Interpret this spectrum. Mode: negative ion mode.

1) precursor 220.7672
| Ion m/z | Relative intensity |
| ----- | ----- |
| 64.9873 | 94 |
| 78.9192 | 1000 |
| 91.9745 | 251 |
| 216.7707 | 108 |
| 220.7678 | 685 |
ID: Likely inorganic or metal-containing ion. Retention time: 471 s. Collision energy 53.

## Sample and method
Species: Rattus norvegicus
Instrument: Thermo Q Exactive Orbitrap
Sample: dose: 15 mg/kg/day; time: 3 weeks treatment; health: chronic social isolation (depression model); material: serum; treatment: fluoxetine; chromatography: HILIC; SeQuant ZIC-HILIC (150 x 2.1mm,5um)
Dataset: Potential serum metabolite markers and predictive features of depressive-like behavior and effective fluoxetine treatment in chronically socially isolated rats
